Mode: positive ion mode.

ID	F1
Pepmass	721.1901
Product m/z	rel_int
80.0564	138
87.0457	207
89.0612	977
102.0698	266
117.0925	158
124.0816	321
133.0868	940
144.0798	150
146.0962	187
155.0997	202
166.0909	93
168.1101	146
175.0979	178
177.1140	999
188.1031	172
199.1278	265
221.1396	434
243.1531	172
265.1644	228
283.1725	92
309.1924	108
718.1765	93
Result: Small ions: 117.0925 C6H13O2+, 89.0612 C4H9O2+. Commonly read as 89.0612 (polyethylene glycol unit), though other structures fit. Observed at 251 s.

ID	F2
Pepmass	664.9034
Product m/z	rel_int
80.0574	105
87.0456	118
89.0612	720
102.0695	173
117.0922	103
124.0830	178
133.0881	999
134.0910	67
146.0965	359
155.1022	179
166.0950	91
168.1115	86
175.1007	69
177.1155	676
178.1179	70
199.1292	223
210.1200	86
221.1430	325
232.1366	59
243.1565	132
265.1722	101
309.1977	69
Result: Small ions: 146.0965 C10H12N+, 117.0922 C6H13O2+, 89.0612 C4H9O2+, 87.0456 C4H7O2+. Commonly read as 89.0612 (polyethylene glycol unit), though other structures fit. Observed at 248 s.

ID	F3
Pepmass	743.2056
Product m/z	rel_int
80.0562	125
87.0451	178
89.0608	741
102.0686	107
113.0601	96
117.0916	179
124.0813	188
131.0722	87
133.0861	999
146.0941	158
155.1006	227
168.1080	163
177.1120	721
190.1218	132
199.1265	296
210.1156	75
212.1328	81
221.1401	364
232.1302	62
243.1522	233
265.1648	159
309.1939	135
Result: Small ions: 89.0608 C4H9O2+, 87.0451 C4H7O2+. Commonly read as 89.0608 (polyethylene glycol unit), though other structures fit. Observed at 253 s.

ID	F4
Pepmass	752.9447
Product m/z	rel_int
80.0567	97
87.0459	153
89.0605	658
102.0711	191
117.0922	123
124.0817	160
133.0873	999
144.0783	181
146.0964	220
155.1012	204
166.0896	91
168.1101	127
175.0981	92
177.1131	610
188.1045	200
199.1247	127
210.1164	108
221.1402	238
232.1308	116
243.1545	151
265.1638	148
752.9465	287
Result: Small ions: 117.0922 C6H13O2+, 89.0605 C4H9O2+. Commonly read as 89.0605 (polyethylene glycol unit), though other structures fit. Observed at 252 s.

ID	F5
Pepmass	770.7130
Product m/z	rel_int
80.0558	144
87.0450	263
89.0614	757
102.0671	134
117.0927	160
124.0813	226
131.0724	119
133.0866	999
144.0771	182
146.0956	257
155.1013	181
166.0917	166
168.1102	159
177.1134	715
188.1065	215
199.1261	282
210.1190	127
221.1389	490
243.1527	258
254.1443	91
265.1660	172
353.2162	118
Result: Small ions: 87.0450 C4H7O2+. Observed at 254 s.

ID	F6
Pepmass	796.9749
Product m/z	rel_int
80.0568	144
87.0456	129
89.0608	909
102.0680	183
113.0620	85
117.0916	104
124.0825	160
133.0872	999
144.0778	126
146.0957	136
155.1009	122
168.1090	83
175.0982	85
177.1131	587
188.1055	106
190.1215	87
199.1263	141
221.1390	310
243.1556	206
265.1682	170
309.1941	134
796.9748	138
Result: Small ions: 89.0608 C4H9O2+, 87.0456 C4H7O2+. Commonly read as 89.0608 (polyethylene glycol unit), though other structures fit. Observed at 255 s.

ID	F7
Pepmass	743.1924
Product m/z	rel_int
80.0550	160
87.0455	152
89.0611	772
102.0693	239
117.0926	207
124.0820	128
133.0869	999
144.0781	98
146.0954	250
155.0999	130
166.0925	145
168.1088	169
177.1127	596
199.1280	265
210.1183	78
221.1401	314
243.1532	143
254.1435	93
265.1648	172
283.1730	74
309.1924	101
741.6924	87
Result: Small ions: 117.0926 C6H13O2+, 89.0611 C4H9O2+, 87.0455 C4H7O2+. Commonly read as 89.0611 (polyethylene glycol unit), though other structures fit. Observed at 252 s.

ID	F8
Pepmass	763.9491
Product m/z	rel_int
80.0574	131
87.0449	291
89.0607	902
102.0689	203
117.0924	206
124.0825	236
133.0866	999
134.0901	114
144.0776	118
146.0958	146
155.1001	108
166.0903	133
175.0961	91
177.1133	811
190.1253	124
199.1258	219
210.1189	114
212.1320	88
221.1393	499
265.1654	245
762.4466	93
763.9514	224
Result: Small ions: 117.0924 C6H13O2+, 89.0607 C4H9O2+, 87.0449 C4H7O2+. Commonly read as 89.0607 (polyethylene glycol unit), though other structures fit. Observed at 253 s.

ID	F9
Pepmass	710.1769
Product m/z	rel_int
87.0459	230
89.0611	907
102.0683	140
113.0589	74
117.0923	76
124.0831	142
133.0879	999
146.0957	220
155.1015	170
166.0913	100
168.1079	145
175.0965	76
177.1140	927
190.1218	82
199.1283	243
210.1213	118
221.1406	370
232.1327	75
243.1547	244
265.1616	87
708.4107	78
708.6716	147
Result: Small ions: 117.0923 C6H13O2+, 89.0611 C4H9O2+. Commonly read as 89.0611 (polyethylene glycol unit), though other structures fit. Observed at 250 s.

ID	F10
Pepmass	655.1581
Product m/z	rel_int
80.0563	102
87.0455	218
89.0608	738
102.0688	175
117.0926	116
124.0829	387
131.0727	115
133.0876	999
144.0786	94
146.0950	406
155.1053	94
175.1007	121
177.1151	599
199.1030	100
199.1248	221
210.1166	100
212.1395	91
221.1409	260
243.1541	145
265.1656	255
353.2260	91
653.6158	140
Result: Small ions: 117.0926 C6H13O2+, 89.0608 C4H9O2+, 87.0455 C4H7O2+. Commonly read as 89.0608 (polyethylene glycol unit), though other structures fit. Observed at 248 s.

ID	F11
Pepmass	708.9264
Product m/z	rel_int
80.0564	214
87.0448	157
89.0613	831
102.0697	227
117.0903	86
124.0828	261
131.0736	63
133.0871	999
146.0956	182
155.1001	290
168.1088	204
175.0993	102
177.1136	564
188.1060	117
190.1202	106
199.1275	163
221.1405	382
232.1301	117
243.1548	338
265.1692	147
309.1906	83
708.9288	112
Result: Small ions: 133.0871 C6H13O3+, 87.0448 C4H7O2+. Commonly read as 133.0871 (polyethylene glycol unit), though other structures fit. Observed at 250 s.

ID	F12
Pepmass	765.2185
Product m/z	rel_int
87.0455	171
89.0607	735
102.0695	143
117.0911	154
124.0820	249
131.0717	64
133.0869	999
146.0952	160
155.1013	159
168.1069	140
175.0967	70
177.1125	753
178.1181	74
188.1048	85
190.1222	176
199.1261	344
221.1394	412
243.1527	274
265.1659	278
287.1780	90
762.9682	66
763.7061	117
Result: Small ions: 89.0607 C4H9O2+, 87.0455 C4H7O2+. Commonly read as 89.0607 (polyethylene glycol unit), though other structures fit. Observed at 253 s.

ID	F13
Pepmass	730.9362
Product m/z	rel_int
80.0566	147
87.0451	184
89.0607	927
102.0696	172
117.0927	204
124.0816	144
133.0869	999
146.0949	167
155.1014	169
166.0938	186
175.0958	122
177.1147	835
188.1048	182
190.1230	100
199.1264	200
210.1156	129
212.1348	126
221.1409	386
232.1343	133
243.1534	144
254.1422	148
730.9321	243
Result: Small ions: 89.0607 C4H9O2+, 87.0451 C4H7O2+. Commonly read as 89.0607 (polyethylene glycol unit), though other structures fit. Observed at 251 s.

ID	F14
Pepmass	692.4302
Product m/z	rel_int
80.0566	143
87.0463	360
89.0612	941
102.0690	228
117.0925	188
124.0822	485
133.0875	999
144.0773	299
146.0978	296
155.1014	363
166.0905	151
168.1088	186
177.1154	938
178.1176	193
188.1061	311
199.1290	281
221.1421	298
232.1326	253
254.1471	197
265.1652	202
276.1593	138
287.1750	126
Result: Small ions: 146.0978 C10H12N+, 117.0925 C6H13O2+, 89.0612 C4H9O2+. Commonly read as 89.0612 (polyethylene glycol unit), though other structures fit. Observed at 249 s.

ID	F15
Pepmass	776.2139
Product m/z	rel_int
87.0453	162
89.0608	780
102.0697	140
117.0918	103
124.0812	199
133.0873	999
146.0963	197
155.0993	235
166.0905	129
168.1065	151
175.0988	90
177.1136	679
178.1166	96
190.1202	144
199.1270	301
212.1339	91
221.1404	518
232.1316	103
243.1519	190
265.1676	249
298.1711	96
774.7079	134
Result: Small ions: 89.0608 C4H9O2+, 87.0453 C4H7O2+. Commonly read as 89.0608 (polyethylene glycol unit), though other structures fit. Observed at 254 s.

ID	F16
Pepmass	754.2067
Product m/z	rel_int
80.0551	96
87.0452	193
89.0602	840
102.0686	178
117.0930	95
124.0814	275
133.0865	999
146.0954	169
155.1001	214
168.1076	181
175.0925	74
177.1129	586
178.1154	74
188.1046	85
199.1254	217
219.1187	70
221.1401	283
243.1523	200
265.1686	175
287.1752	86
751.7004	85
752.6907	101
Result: Small ions: 89.0602 C4H9O2+, 87.0452 C4H7O2+. Commonly read as 89.0602 (polyethylene glycol unit), though other structures fit. Observed at 253 s.

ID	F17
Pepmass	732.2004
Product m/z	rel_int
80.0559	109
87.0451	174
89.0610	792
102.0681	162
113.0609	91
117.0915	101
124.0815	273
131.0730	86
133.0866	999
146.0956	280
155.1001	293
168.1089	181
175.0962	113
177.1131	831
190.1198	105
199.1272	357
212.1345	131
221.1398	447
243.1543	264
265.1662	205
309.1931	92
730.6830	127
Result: Small ions: 113.0609 C6H9O2+, 89.0610 C4H9O2+, 87.0451 C4H7O2+. Commonly read as 89.0610 (polyethylene glycol unit), though other structures fit. Observed at 252 s.

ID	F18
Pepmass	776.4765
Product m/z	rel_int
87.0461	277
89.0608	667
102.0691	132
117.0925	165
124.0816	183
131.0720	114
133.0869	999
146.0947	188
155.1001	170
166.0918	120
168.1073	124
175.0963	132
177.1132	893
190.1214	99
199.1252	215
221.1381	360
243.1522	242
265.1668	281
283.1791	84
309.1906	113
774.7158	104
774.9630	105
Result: Small ions: 117.0925 C6H13O2+, 89.0608 C4H9O2+. Commonly read as 89.0608 (polyethylene glycol unit), though other structures fit. Observed at 254 s.

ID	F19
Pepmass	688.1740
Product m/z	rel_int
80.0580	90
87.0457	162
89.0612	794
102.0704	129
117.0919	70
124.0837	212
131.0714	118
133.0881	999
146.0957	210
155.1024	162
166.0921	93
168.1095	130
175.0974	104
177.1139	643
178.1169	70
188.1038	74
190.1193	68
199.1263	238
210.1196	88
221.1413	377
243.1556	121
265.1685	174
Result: Small ions: 131.0714 C6H11O3+, 89.0612 C4H9O2+. Commonly read as 89.0612 (polyethylene glycol unit), though other structures fit. Observed at 249 s.

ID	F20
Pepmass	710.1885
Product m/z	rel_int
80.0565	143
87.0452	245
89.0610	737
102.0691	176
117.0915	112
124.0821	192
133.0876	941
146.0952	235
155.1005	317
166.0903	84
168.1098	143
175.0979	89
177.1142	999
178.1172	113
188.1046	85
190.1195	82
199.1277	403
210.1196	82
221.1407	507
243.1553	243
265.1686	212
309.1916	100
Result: Small ions: 89.0610 C4H9O2+, 87.0452 C4H7O2+. Commonly read as 89.0610 (polyethylene glycol unit), though other structures fit. Observed at 251 s.

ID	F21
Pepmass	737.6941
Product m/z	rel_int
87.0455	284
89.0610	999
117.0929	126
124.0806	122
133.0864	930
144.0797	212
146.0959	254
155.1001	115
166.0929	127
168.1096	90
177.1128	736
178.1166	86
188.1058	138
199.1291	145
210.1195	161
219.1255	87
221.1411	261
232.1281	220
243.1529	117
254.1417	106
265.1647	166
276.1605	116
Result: Small ions: 89.0610 C4H9O2+, 87.0455 C4H7O2+. Commonly read as 89.0610 (polyethylene glycol unit), though other structures fit. Observed at 252 s.

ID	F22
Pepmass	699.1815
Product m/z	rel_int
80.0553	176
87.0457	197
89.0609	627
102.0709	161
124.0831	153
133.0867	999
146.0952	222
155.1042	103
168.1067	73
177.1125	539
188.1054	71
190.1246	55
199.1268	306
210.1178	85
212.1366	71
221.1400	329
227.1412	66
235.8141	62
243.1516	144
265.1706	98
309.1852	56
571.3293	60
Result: Small ions: 89.0609 C4H9O2+. Commonly read as 89.0609 (polyethylene glycol unit), though other structures fit. Observed at 251 s.

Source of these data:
Sample origin: Homo sapiens
Acquired on: impact
Time: day 18
Extract: ethanol-water (9:1)
Material: feces
Clinical group: healthy
Method: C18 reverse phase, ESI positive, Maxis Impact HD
Title: Malawi Legume Study
